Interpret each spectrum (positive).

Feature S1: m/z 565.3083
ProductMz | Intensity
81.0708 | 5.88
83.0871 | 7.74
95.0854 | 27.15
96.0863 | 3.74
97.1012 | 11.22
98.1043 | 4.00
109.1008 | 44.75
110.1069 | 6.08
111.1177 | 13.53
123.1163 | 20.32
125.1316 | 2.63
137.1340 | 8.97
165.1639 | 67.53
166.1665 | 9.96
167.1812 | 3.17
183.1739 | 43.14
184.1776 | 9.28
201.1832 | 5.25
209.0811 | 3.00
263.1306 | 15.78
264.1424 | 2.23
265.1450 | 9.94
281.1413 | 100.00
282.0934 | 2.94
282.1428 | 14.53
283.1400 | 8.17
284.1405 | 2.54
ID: By mass alone: 165.1639 C12H21+, 123.1163 C9H15+, 109.1008 C8H13+, 97.1012 C7H13+, 95.0854 C7H11+. Formula: undetermined. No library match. It comes off at 4.5 min.

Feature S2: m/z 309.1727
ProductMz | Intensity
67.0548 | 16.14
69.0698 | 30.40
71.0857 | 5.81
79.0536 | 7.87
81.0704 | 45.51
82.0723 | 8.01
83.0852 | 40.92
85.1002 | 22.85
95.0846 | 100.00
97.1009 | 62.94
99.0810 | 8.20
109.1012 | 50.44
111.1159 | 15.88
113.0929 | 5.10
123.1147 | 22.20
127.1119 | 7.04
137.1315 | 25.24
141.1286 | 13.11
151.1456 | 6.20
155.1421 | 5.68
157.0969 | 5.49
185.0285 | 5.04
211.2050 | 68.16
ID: Tentative formulas, best first: C14H29O5S+ (83% of fragment height). The first would be C14H28O5S as [M+H]+. Under C14H29O5S+: fragments: 211.2050 C14H27O+, 155.1421 C10H19O+, 137.1315 C10H17+, 127.1119 C8H15O+, 111.1159 C8H15+, 109.1012 C8H13+, 97.1009 C7H13+, 95.0846 C7H11+, 85.1002 C6H13+, 83.0852 C6H11+, 81.0704 C6H9+, 79.0536 C6H7+, 71.0857 C5H11+, 69.0698 C5H9+, 67.0548 C5H7+. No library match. It comes off at 4.6 min.

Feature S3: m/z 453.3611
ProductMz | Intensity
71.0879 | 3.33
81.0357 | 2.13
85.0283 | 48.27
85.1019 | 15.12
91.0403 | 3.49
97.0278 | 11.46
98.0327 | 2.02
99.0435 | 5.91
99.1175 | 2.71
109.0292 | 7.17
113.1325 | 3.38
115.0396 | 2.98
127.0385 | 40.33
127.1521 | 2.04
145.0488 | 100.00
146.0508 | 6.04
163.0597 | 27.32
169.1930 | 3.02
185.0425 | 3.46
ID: By mass alone: 127.0385 C6H7O3+, 85.0283 C4H5O2+. Formula: undetermined. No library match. It comes off at 4.7 min.

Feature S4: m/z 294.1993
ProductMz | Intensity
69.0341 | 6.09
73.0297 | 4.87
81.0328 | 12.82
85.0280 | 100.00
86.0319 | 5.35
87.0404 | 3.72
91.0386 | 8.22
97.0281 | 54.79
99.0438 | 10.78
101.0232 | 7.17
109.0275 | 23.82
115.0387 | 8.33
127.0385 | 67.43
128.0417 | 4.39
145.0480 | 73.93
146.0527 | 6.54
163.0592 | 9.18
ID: By mass alone: 91.0386 C3H7O3+, 85.0280 C4H5O2+, 69.0341 C4H5O+. Formula: undetermined. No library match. It comes off at 4.7 min.

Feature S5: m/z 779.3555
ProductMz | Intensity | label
85.0283 | 10.93 | C4H5O2+
91.0372 | 2.02 | 
97.0276 | 4.16 | C5H5O2+
99.0415 | 2.14 | 
127.0379 | 22.81 | C6H7O3+
145.0491 | 100.00 | C6H9O4+
146.0526 | 7.53 | 
163.0597 | 49.93 | C6H11O5+
164.0627 | 3.42 | 
289.0944 | 2.50 | 
293.1936 | 2.21 | 
325.1154 | 13.33 | 
326.1165 | 3.01 | 
ID: Tentatively CCCCCCCCOC1OC(COC2OC(COC3OC(COC4OC(CO)C(O)C(O)C4O)C(O)C(O)C3O)C(O)C(O)C2O)C(O)C(O)C1O or a related isomer (C32H58O21, [M+H]+). It comes off at 4.8 min.

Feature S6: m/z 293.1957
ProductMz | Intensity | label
61.0298 | 2.14 | 
69.0340 | 7.49 | C4H5O+
73.0280 | 2.14 | 
81.0329 | 8.71 | C5H5O+
85.0282 | 100.00 | C4H5O2+
86.0310 | 4.30 | 
87.0434 | 3.47 | 
91.0383 | 3.67 | 
97.0279 | 41.94 | C5H5O2+
99.0433 | 8.20 | C5H7O2+
101.0223 | 2.80 | 
103.0389 | 2.01 | 
109.0277 | 23.16 | C6H5O2+
115.0387 | 7.38 | C5H7O3+
127.0385 | 61.28 | C6H7O3+
128.0415 | 3.66 | 
145.0487 | 70.75 | C6H9O4+
146.0523 | 4.46 | 
163.0599 | 8.70 | C6H11O5+
ID: Tentatively Octyl beta-D-glucopyranoside, CCCCCCCCOC1OC(CO)C(O)C(O)C1O or a related isomer (C14H28O6, [M+H]+). It comes off at 4.9 min.

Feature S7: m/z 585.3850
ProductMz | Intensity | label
85.0281 | 31.76 | C4H5O2+
91.0386 | 4.56 | C3H7O3+
97.0279 | 9.64 | C5H5O2+
99.0434 | 2.82 | 
109.0277 | 5.89 | C6H5O2+
115.0381 | 2.53 | 
127.0382 | 37.40 | C6H7O3+
128.0418 | 2.89 | 
145.0488 | 100.00 | C6H9O4+
146.0522 | 7.41 | 
163.0593 | 35.06 | C6H11O5+
164.0629 | 2.72 | 
293.1954 | 2.57 | 
ID: Best ion formula, uncertain: C28H57O12+. It comes off at 4.9 min.

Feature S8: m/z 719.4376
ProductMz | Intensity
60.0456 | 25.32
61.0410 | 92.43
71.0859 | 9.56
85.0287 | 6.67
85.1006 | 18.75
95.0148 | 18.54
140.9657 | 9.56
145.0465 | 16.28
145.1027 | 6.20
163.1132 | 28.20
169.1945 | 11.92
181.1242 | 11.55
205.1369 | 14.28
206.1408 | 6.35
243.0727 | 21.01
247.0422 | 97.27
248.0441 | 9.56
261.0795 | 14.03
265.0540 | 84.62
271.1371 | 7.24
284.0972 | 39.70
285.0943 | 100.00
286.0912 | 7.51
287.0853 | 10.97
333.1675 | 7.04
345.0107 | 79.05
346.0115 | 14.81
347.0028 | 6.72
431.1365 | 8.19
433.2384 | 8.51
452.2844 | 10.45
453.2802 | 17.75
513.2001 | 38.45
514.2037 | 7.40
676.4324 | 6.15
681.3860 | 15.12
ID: By mass alone: 169.1945 C12H25+, 85.1006 C6H13+, 85.0287 C4H5O2+, 71.0859 C5H11+. Formula: undetermined. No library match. It comes off at 4.9 min.

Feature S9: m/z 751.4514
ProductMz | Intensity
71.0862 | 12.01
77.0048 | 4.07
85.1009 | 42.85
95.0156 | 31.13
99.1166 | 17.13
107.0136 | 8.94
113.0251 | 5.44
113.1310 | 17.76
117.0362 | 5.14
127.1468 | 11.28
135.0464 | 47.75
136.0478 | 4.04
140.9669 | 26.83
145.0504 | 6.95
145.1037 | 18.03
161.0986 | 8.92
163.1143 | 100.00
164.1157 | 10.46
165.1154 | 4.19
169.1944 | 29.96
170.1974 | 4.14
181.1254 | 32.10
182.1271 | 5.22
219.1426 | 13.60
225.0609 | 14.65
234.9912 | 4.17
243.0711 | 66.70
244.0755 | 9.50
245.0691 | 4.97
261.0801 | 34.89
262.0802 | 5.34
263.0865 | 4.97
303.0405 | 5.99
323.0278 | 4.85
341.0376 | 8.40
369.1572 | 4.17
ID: By mass alone: 169.1944 C12H25+, 127.1468 C9H19+, 113.1310 C8H17+, 99.1166 C7H15+, 85.1009 C6H13+. Formula: undetermined. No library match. It comes off at 5.0 min.

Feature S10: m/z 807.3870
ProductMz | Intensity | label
85.0278 | 13.95 | C4H5O2+
91.0385 | 2.14 | 
97.0276 | 4.48 | C5H5O2+
127.0379 | 22.60 | C6H7O3+
145.0487 | 100.00 | C6H9O4+
146.0521 | 8.42 | 
163.0596 | 67.19 | C6H11O5+
164.0624 | 4.81 | 
289.0896 | 3.11 | 
325.1133 | 23.49 | 
326.1159 | 3.72 | 
ID: Best ion formula, uncertain: C34H63O21+. It comes off at 5.0 min.

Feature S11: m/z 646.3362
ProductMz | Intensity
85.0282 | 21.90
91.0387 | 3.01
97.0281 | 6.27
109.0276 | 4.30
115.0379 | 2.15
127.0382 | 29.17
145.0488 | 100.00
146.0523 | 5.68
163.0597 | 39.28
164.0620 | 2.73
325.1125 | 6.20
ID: By mass alone: 97.0281 C5H5O2+, 85.0282 C4H5O2+. Tentative formulas, best first: C38H48NO8+ (92% of fragment height). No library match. It comes off at 5.0 min.

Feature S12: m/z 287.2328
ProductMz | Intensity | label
127.1112 | 20.08 | C8H15O+
184.1691 | 100.00 | C11H22NO+
185.1723 | 10.19 | 
ID: Likely carboxymethyl-dimethyl-[3-(octanoylamino)propyl]azanium, CCCCCCCC(=O)NCCC[N+](C)(C)CC(=O)[O-] (C15H30N2O3, [M+H]+). It comes off at 5.1 min.
Candidates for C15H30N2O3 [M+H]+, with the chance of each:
- carboxymethyl-dimethyl-[3-(octanoylamino)propyl]azanium, CCCCCCCC(=O)NCCC[N+](C)(C)CC(=O)[O-] (82%)
- other (18%)

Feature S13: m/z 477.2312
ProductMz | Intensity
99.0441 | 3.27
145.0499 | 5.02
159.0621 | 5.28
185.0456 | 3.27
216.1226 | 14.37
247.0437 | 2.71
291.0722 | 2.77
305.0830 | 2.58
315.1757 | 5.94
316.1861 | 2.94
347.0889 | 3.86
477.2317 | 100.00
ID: Losses from the precursor: C6H10O5 to 315.1757. By mass alone: 99.0441 C5H7O2+. Formula: undetermined. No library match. It comes off at 5.1 min.

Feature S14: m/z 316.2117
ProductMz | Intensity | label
81.0695 | 5.68 | C6H9+
84.0811 | 4.92 | C5H10N+
95.0844 | 2.59 | 
102.0910 | 100.00 | C5H12NO+
103.0942 | 7.68 | 
105.0322 | 2.65 | 
115.0373 | 15.50 | 
123.1162 | 40.62 | C9H15+
124.1183 | 3.15 | 
128.1062 | 12.05 | C7H14NO+
129.1093 | 2.03 | 
149.0574 | 2.95 | 
169.0838 | 12.18 | 
184.1701 | 2.68 | 
316.2101 | 25.76 | C16H30NO5+ precursor
ID: C16H30NO5+; most likely C16H29NO5 as [M+H]+. No structure assigned. It comes off at 5.2 min.
Candidates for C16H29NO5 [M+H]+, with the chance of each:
- COC(=O)CCC(=O)OCCN1C(C)(C)CC(O)CC1(C)C (11%)
- CC1(C)CC(OC(=O)CCCC(=O)O)CC(C)(C)N1CCO (in silico) (3%)
- COC(=O)CCC(=O)OC1CC(C)(C)N(CCO)C(C)(C)C1 (in silico) (3%)
- other (83%)

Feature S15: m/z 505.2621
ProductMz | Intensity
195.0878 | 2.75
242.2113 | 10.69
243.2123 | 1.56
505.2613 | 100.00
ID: Composition C22H42NaO11+; not identified further. This ion alone may not settle the call. It comes off at 5.2 min.

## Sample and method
Source given for the study: food metagenome
Acquired on: maXis
Study design: Untargeted LC-MS/MS metabolomics of non-fermented liquid foods and beverages such as sauces, juices, milks and sodas, from the Global FoodOmics project. Samples are ethanol extracts of diverse food items, with blanks and a standard mix as controls.
Method: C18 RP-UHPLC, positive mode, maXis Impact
Extract: ethanol
Title: GFOP - Food - Plate8 normalLQ
Repository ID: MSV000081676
